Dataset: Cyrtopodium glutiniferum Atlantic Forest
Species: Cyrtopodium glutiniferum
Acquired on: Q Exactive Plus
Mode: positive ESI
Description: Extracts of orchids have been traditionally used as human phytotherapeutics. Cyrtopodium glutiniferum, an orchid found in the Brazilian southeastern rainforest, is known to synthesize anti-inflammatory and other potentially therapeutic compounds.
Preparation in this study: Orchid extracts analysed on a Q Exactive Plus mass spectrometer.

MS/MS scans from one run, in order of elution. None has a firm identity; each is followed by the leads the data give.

MsmsSpectrum(id="S1", pepmass=358.2593, z="1+", rt_seconds=766, data=[(102.092,999,"C5H12NO+"),(151.039,668,"C8H7O3+"),(358.259,646,"precursor"),(137.060,491,"C8H9O2+"),(341.139,362),(323.128,208),(189.092,186,"C12H13O2+"),(123.117,186,"C9H15+"),(291.103,170),(81.071,143,"C6H9+"),(120.066,136,"C4H10NO3+"),(157.065,102,"C11H9O+"),(84.081,92,"C5H10N+"),(129.070,83,"C10H9+")])
Assignment: Ion formula probably C19H36NO5+. This spectrum alone may not be enough to confirm it. Confidence 0.63.

MsmsSpectrum(id="S2", pepmass=550.2296, z="1+", rt_seconds=766, data=[(203.180,999,"C15H23+"),(221.191,739,"C15H25O+"),(127.039,671,"C6H7O3+"),(85.029,539,"C4H5O2+"),(225.076,434,"C11H13O5+"),(181.050,421,"C9H9O4+"),(249.061,387,"C9H13O8+"),(167.071,380,"C9H11O3+"),(279.086,351),(469.245,331),(177.055,326,"C10H9O3+"),(95.086,324,"C7H11+"),(251.092,294),(105.019,292,"C3H5O4+")])
Assignment: C27H36NO11+; most likely C27H32O11 as [M+NH4]+. No structure assigned. Confidence 0.76.

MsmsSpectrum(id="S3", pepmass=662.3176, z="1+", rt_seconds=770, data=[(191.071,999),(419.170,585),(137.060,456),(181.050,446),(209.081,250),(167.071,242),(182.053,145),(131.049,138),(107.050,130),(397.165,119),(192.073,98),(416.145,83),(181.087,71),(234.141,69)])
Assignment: Small ions: 107.050 C7H7O+.

MsmsSpectrum(id="S4", pepmass=504.2810, z="1+", rt_seconds=772, data=[(259.097,999,"C15H15O4+"),(203.180,688,"C15H23+"),(127.039,412,"C6H7O3+"),(88.076,403),(85.065,358,"C5H9O+"),(85.029,356,"C4H5O2+"),(241.087,316,"C15H13O3+"),(147.117,295,"C11H15+"),(97.029,280,"C5H5O2+"),(57.071,269,"C4H9+"),(105.019,264,"C3H5O4+"),(284.098,218,"C9H18NO9+"),(95.086,217,"C7H11+"),(283.099,209)])
Assignment: Ion formula probably C24H42NO10+. Confidence 0.82.

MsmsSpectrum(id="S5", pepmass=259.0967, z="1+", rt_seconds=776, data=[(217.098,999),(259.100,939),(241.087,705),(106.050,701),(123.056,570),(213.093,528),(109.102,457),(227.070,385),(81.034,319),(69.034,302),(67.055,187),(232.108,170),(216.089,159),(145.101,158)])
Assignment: Ion formula C15H15O4+; adduct and structure open.

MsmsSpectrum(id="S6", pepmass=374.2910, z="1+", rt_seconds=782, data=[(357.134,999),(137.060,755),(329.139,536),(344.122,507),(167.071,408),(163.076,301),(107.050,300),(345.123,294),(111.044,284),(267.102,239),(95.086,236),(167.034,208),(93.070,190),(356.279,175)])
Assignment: Ion formula probably C20H40NO5+. This spectrum alone may not be enough to confirm it.

MsmsSpectrum(id="S7", pepmass=626.2454, z="1+", rt_seconds=792, data=[(137.060,999,"C8H9O2+"),(138.064,115),(379.118,52),(205.048,46),(242.094,46),(105.070,13),(72.916,11),(263.897,10)])
Assignment: Ion formula probably C29H40NO14+. Confidence 0.52.
Candidates for C29H36O14 [M+NH4]+, with the chance of each: COc1ccc(CCC(=O)c2c(O)cc(OC3OC(C=O)C(O)C(O)C3OC3CC(C)C(O)C(O)C3O)cc2O)cc1O (12%); other (88%)

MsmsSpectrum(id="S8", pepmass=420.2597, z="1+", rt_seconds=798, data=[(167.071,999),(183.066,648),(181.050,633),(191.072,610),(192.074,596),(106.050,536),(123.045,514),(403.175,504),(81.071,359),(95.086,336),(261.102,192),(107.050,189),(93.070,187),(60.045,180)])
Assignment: Small ions: 123.045 C7H7O2+, 107.050 C7H7O+, 106.050 C3H8NO3+, 95.086 C7H11+, 93.070 C7H9+, 81.071 C6H9+.

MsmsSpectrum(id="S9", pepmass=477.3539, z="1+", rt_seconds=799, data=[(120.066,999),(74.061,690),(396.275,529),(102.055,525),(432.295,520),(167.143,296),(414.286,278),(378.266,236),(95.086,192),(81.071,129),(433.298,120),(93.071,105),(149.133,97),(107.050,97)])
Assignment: Small ions: 120.066 C4H10NO3+, 107.050 C7H7O+, 102.055 C4H8NO2+, 95.086 C7H11+, 93.071 C7H9+, 81.071 C6H9+, 74.061 C3H8NO+.

MsmsSpectrum(id="S10", pepmass=427.1507, z="1+", rt_seconds=801, data=[(321.109,999),(107.050,855,"C7H7O+"),(70.066,814,"C4H8N+"),(73.029,670,"C3H5O2+"),(81.071,649,"C6H9+"),(275.103,616,"C14H15N2O4+"),(159.092,320,"C10H11N2+"),(188.071,286,"C11H10NO2+"),(109.066,205,"C7H9O+"),(95.086,195,"C7H11+"),(410.247,183),(109.101,172,"C8H13+"),(123.081,161,"C8H11O+"),(120.066,159,"C4H10NO3+")])
Assignment: C22H23N2O7+; most likely C22H22N2O7 as [M+H]+. No structure assigned. Class: Carboxylic acids and derivatives. Confidence 0.91.

MsmsSpectrum(id="S11", pepmass=304.2487, z="1+", rt_seconds=802, data=[(81.071,999,"C6H9+"),(95.086,969,"C7H11+"),(106.050,846,"C3H8NO3+"),(67.055,672,"C5H7+"),(93.070,540,"C7H9+"),(251.201,524),(107.086,522,"C8H11+"),(109.102,503,"C8H13+"),(107.050,407,"C7H7O+"),(121.101,388,"C9H13+"),(60.045,369,"C2H6NO+"),(287.165,367),(79.055,364,"C6H7+"),(119.086,350,"C9H11+")])
Assignment: Ion formula probably C16H34NO4+. Confidence 0.62.

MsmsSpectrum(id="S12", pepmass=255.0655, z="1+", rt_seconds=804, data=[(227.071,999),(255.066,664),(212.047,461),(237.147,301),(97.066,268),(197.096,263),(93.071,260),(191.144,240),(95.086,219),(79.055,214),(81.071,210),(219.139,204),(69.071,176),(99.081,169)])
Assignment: Ion formula C15H11O4+; adduct and structure open.

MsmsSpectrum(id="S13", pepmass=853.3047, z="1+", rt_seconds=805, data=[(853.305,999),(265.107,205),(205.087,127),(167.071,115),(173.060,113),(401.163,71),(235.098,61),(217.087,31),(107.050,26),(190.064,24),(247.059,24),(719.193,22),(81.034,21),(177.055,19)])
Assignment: Small ions: 107.050 C7H7O+, 81.034 C5H5O+.

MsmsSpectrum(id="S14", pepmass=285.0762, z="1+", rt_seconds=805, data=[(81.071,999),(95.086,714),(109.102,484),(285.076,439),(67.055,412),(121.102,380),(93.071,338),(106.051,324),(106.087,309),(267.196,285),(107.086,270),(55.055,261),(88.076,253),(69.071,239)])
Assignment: Ion formula probably C16H13O5+.

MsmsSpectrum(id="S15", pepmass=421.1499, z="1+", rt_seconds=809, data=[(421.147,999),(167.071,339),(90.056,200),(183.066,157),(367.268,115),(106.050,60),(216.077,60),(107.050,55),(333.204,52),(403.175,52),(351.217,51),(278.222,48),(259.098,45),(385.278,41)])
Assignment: Precursor loses C6H10O5 to 259.098. Small ions: 107.050 C7H7O+, 106.050 C3H8NO3+, 90.056 C3H8NO2+.
